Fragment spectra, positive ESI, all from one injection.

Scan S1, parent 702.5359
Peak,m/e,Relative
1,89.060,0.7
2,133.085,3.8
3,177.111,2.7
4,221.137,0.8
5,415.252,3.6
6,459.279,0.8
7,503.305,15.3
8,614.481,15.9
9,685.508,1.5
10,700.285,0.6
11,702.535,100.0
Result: No formula scored well. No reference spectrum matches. RT 109 s.

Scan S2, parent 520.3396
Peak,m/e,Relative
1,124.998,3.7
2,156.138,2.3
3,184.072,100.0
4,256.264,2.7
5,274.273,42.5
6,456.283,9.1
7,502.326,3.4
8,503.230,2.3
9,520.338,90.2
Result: Likely formula C26H50NO7P ([M+H]+, ion C26H51NO7P+). RT 70 s.
Peak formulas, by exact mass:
  520.338 C26H51NO7P+ precursor
  274.273 C16H36NO2+
  184.072 C5H15NO4P+

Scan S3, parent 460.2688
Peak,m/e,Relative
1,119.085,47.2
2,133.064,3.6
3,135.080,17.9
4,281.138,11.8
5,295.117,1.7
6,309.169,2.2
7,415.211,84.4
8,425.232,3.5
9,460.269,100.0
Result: Tentative composition C26H38NO6+. RT 57 s.
Peak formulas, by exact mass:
  460.269 C26H38NO6+ precursor
  425.232 C26H33O5+ (H2O + NH3 lost)
  415.211 C24H31O6+ (C2H7N lost)
  281.138 C15H21O5+
  135.080 C9H11O+
  133.064 C9H9O+
  119.085 C9H11+

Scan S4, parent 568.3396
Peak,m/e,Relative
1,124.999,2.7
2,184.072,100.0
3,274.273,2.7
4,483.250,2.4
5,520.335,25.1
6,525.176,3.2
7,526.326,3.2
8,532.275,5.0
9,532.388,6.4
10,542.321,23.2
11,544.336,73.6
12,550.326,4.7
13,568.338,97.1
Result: Tentatively the lipid LPC 22:6 (C30H50NO7P, [M+H]+). RT 70 s.
Peak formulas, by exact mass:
  568.338 C30H51NO7P+ precursor
  550.326 C30H49NO6P+ (H2O lost)
  542.321 C28H49NO7P+ (C2H2 lost)
  184.072 C5H15NO4P+

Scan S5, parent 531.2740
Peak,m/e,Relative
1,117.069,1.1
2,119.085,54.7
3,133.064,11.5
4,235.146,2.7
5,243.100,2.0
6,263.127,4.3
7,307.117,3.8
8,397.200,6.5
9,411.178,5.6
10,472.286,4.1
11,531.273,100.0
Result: Tentative composition C33H39O6+. Another ion of the same compound would help confirm this. RT 130 s.
Peak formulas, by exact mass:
  531.273 C33H39O6+ precursor
  411.178 C24H27O6+
  397.200 C24H29O5+
  307.117 C16H19O6+
  263.127 C15H19O4+
  235.146 C18H19+
  133.064 C9H9O+
  119.085 C9H11+

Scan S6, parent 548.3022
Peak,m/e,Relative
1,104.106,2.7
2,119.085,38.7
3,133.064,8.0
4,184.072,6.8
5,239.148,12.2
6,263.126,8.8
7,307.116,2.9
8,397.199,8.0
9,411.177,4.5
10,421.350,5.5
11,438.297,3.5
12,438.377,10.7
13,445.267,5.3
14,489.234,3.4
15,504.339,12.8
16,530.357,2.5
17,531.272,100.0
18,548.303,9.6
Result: Tentative composition C33H42NO6+. A better scan would help confirm this. RT 123 s.
Peak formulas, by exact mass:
  548.303 C33H42NO6+ precursor
  531.272 C33H39O6+ (NH3 lost)
  411.177 C24H27O6+
  397.199 C24H29O5+
  263.126 C15H19O4+
  239.148 C10H23O6+
  133.064 C9H9O+
  119.085 C9H11+

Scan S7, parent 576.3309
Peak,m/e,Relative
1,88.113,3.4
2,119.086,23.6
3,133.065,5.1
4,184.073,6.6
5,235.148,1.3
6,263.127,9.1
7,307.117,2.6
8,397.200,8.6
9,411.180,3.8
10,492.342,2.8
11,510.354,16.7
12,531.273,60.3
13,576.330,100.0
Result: Precursor loses C2H7N to 531.273. By mass alone: 119.086 C9H11+. Formula candidates: C30H51NNaO6S+ 0.10. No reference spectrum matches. RT 126 s.

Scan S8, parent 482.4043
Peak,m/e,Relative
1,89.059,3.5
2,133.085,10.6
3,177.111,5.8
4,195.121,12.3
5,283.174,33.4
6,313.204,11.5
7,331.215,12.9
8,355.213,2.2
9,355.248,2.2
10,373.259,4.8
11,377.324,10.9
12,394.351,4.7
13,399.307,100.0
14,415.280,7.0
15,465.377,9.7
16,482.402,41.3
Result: Composition C25H56NO7+; not identified further. A better scan would help confirm this. Some main peaks are unassigned, so the spectrum may be mixed. RT 133 s.

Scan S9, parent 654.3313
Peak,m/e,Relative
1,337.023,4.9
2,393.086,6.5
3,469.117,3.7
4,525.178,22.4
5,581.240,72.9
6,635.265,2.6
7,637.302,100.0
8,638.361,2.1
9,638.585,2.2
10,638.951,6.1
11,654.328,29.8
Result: Tentatively CC(C)(C)c1ccc(OP2(=O)OCC3(CO2)COP(=O)(Oc2ccc(C(C)(C)C)cc2C(C)(C)C)OC3)c(C(C)(C)C)c1 (C33H50O8P2, [M+NH4]+). RT 164 s.
Peak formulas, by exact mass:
  654.328 C33H54NO8P2+ precursor
  637.302 C33H51O8P2+ (NH3 lost)
  581.240 C29H43O8P2+ (C4H11N lost)
  525.178 C25H35O8P2+
  393.086 C15H23O8P2+
Candidates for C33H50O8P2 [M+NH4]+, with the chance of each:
  CC(C)(C)c1ccc(OP2(=O)OCC3(CO2)COP(=O)(Oc2ccc(C(C)(C)C)cc2C(C)(C)C)OC3)c(C(C)(C)C)c1, p=63%
  other, p=37%

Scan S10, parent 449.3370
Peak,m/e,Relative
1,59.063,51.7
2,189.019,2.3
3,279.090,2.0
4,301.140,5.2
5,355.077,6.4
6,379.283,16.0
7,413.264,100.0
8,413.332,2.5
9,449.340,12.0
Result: Composition C26H45N2O4+; not identified further. Another ion of the same compound would help confirm this. Some main peaks are unassigned, so the spectrum may be mixed. RT 179 s.

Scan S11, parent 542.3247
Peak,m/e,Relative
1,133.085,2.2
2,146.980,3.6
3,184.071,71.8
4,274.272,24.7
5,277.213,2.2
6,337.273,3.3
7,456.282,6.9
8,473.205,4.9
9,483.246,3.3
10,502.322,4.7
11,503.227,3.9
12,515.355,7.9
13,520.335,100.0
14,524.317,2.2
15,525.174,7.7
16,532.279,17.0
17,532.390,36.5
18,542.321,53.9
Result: Tentative composition C28H49NO7P+. A better scan would help confirm this. Some main peaks are unassigned, so the spectrum may be mixed. RT 70 s.

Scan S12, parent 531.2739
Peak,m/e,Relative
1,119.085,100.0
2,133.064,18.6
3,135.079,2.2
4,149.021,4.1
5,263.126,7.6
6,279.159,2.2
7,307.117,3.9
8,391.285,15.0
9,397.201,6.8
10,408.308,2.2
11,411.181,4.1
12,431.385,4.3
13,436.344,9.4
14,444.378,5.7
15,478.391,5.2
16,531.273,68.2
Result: Tentative composition C33H39O6+. Another ion of the same compound would help confirm this. RT 182 s.
Peak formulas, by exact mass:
  531.273 C33H39O6+ precursor
  411.181 C24H27O6+
  397.201 C24H29O5+
  263.126 C15H19O4+
  133.064 C9H9O+
  119.085 C9H11+

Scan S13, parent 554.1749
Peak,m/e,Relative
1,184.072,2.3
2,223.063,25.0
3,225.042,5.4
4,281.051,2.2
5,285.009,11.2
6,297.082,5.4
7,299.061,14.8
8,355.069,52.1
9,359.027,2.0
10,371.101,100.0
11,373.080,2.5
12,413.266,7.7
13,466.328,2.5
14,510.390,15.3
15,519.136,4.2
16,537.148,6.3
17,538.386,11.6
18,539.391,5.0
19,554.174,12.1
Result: Reads as siloxane background ion. RT 179 s.

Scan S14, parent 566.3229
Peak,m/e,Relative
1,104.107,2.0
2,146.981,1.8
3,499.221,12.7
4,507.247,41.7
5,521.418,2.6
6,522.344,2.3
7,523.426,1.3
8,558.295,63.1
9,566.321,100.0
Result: Composition C28H50NNaO7P+; not identified further. RT 86 s.

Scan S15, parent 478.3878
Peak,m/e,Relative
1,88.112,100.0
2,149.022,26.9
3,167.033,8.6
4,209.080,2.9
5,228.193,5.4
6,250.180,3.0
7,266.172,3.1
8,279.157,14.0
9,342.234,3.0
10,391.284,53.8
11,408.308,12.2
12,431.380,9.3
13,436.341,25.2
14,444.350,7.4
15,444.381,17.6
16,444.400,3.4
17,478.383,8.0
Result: Tentative composition C29H52NO4+. RT 182 s.
Peak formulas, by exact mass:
  478.383 C29H52NO4+ precursor
  436.341 C26H46NO4+ (C3H6 lost)
  408.308 C24H42NO4+ (C5H10 lost)
  391.284 C24H39O4+ (C5H13N lost)
  279.157 C16H23O4+
  167.033 C8H7O4+
  88.112 C5H14N+

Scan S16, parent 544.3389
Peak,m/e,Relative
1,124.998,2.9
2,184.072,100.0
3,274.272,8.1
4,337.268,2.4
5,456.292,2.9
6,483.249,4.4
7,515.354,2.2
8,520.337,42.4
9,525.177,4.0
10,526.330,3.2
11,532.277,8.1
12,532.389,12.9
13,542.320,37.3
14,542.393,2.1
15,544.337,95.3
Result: Likely formula C28H50NO7P ([M+H]+, ion C28H51NO7P+). RT 70 s.
Peak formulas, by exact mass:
  544.337 C28H51NO7P+ precursor
  274.272 C16H36NO2+
  184.072 C5H15NO4P+

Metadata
Run details: run type: pooled QC
Project: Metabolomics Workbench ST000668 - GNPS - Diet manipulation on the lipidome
